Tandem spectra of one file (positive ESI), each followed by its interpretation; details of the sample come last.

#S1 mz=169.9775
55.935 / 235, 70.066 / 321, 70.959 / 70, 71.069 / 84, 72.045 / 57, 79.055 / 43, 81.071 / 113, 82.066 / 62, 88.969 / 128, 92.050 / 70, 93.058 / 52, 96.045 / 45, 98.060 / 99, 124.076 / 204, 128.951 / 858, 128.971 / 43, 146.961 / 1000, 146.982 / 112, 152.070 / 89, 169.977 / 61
Likely iron adduct ion: FeC4H6N2O2+. tR 4.8 min.

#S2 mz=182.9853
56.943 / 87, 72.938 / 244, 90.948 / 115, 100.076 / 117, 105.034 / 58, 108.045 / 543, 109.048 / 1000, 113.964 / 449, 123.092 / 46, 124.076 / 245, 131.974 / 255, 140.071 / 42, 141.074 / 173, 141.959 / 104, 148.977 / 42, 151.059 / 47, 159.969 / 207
Likely iron adduct ion: FeC5H7N2O2+. tR 4.8 min.

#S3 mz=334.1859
60.082 / 102 [C3H10N+], 67.055 / 65 [C5H7+], 81.070 / 42 [C6H9+], 85.029 / 614 [C4H5O2+], 85.065 / 36 [C5H9O+], 109.065 / 91 [C7H9O+], 113.060 / 54 [C6H9O2+], 137.060 / 231 [C8H9O2+], 144.102 / 34 [C7H14NO2+], 145.050 / 29 [C6H9O4+], 155.070 / 39 [C8H11O3+], 173.081 / 40 [C8H13O4+], 202.070 / 27, 239.091 / 34 [C12H15O5+ loss of C3H13NO2], 257.102 / 28 [C12H17O6+ loss of C3H11NO], 334.186 / 1000 [C15H28NO7+ (precursor)]
A weak lead: CAR 8:1;O3, C15H27NO7, [M+H]+. tR 4.8 min.

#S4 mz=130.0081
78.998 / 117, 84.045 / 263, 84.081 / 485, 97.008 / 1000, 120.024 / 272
Likely aluminium adduct ion: AlC3H5NO3+. tR 4.8 min.

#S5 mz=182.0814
108.045 / 1000 [C6H6NO+ loss of C3H6O2], 140.071 / 172 [C7H10NO2+ loss of C2H2O], 150.055 / 41 [C8H8NO2+ loss of CH4O], 182.081 / 512 [C9H12NO3+ (precursor)]
[M+H]+ of C9H11NO3; best candidate, uncertain: N-(4-hydroxy-3-methoxyphenyl)acetamide, COc1cc(NC(C)=O)ccc1O. tR 4.8 min.
Chance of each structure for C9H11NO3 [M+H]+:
- N-(4-hydroxy-3-methoxyphenyl)acetamide, COc1cc(NC(C)=O)ccc1O 53%
- N-(3-hydroxy-4-methoxyphenyl)acetamide, COc1ccc(NC(C)=O)cc1O 9%
- other 38%

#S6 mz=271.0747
140.016 / 1000 [C6H6NOS+], 166.032 / 132 [C8H8NOS+], 182.027 / 487 [C8H8NO2S+ from *Sc1cc(NC(C)=O)ccc1O], 208.043 / 253 [C10H10NO2S+ loss of CH5NO2], 225.069 / 83, 254.048 / 88, 271.074 / 189 [C11H15N2O4S+ (precursor)]
[M+H]+ of C11H14N2O4S, probably 3-(Cystein-S-yl)paracetamol, CC(=O)Nc1ccc(O)c(SCC(N)C(=O)O)c1. Class: Carboxylic acids and derivatives. tR 4.8 min.
Chance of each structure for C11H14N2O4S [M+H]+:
- 3-(Cystein-S-yl)paracetamol, CC(=O)Nc1ccc(O)c(SCC(N)C(=O)O)c1 75%
- CC(=O)Nc1ccc(O)cc1SCC(N)C(=O)O 4%
- other 21%

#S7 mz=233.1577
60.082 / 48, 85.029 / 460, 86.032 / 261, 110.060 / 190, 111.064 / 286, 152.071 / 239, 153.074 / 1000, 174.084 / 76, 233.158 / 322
Ion formula C11H22NO4+; adduct and structure open. What was isolated is the M+1 isotope of that ion. tR 4.9 min.

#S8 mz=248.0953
79.055 / 270 [C6H7+], 83.050 / 205 [C5H7O+], 86.097 / 43, 95.049 / 106 [C6H7O+], 107.049 / 850 [C7H7O+], 108.045 / 87, 109.029 / 65 [C6H5O2+], 109.065 / 46 [C7H9O+], 110.060 / 106, 111.045 / 81 [C6H7O2+], 125.060 / 105 [C7H9O2+], 126.055 / 94, 135.044 / 286 [C8H7O2+], 137.060 / 77 [C8H9O2+], 143.016 / 43 [C6H7O2S+], 152.071 / 531 [C8H10NO2+ loss of C2H8O2S], 153.055 / 192 [C8H9O3+ loss of C2H9NOS], 168.065 / 234 [C8H10NO3+ loss of C2H8OS], 171.065 / 391 [C8H11O4+ loss of C2H7NS], 184.112 / 56, 230.117 / 64, 231.068 / 1000 [C10H15O4S+ loss of NH3], 232.027 / 328, 248.094 / 200 [C10H18NO4S+ (precursor)]
Ion formula C10H18NO4S+; adduct and structure open. A better scan would help confirm this. tR 4.9 min.

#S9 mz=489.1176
108.045 / 52 [C6H6NO+], 130.050 / 54 [C5H8NO3+], 140.016 / 470 [C6H6NOS+], 162.022 / 45, 166.032 / 597 [C8H8NOS+], 182.027 / 208 [C8H8NO2S+], 184.042 / 43, 194.027 / 65, 208.043 / 912 [C10H10NO2S+], 225.069 / 71, 271.074 / 132, 313.085 / 1000, 489.117 / 296 [C19H25N2O11S+ (precursor)]
Likely formula C19H24N2O11S ([M+H]+, ion C19H25N2O11S+). Class: Carboxylic acids and derivatives. tR 4.9 min.
Chance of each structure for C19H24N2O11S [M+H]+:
- CC(=O)Nc1ccc(O)c(SCC(NC(C)=O)C(=O)OC2OC(C(=O)O)C(O)C(O)C2O)c1 (in silico) 14%
- CC(=O)Nc1ccc(OC2OC(C(=O)O)C(O)C(O)C2O)c(SCC(NC(C)=O)C(=O)O)c1 (in silico) 9%
- other 77%

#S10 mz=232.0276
60.082 / 40, 85.029 / 479 [C4H5O2+], 110.060 / 348 [C6H8NO+], 152.071 / 1000 [C8H10NO2+ from *Oc1ccc(NC(C)=O)cc1], 173.081 / 66, 232.027 / 193 [C8H10NO5S+ (precursor)]
[M+H]+ of C8H9NO5S, probably Paracetamol sulfate, CC(=O)Nc1ccc(OS(=O)(=O)O)cc1. Class: Organic sulfuric acids and derivatives. tR 4.9 min.
Chance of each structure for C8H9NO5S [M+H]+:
- Paracetamol sulfate, CC(=O)Nc1ccc(OS(=O)(=O)O)cc1 80%
- other 20%

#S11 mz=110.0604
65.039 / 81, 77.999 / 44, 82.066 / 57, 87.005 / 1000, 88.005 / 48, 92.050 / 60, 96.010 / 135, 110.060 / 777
Ion formula C6H8NO+; adduct and structure open. Possibly formed in the source. Some main peaks are unassigned, so the spectrum may be mixed. tR 4.9 min.

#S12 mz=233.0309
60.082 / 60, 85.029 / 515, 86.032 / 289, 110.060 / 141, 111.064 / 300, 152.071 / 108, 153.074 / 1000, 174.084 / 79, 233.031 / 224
Ion formula C8H10NO5S+; adduct and structure open. What was isolated is the M+1 isotope of that ion. tR 4.9 min.

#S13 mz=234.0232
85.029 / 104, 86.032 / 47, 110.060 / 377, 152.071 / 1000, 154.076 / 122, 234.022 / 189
No formula scored well. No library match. tR 4.9 min.

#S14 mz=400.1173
110.060 / 157 [C6H8NO+], 140.016 / 94 [C6H6NOS+], 152.071 / 1000 [C8H10NO2+ from *c1cc(NC(C)=O)ccc1O], 182.027 / 54 [C8H8NO2S+ from *Sc1cc(NC(C)=O)ccc1O], 208.043 / 57 [C10H10NO2S+], 232.028 / 176 [C8H10NO5S+], 249.054 / 54 [C8H13N2O5S+ from *SCC(NC(=O)CCC(N)C(=O)O)C(=O)O], 400.117 / 119 [C16H22N3O7S+ (precursor)]
[M+H]+ of C16H21N3O7S, probably CC(=O)Nc1ccc(O)c(SCC(NC(=O)CCC(N)C(=O)O)C(=O)O)c1. Class: Carboxylic acids and derivatives. A better scan would help confirm this. tR 4.9 min.
Chance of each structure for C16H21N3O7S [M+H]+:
- CC(=O)Nc1ccc(O)c(SCC(NC(=O)CCC(N)C(=O)O)C(=O)O)c1 71%
- other 29%

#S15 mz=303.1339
85.029 / 89 [C4H5O2+], 110.060 / 158 [C6H8NO+], 140.016 / 210, 142.032 / 48, 152.071 / 1000 [C8H10NO2+], 171.988 / 263, 184.043 / 231, 213.999 / 133, 257.042 / 61
Ion formula probably C16H19N2O4+. tR 4.9 min.

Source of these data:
Source: Homo sapiens
Study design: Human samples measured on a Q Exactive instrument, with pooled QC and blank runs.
Sample: method: Q Exactive
Data set: data grenoble-08-06-2020-blabla
MassIVE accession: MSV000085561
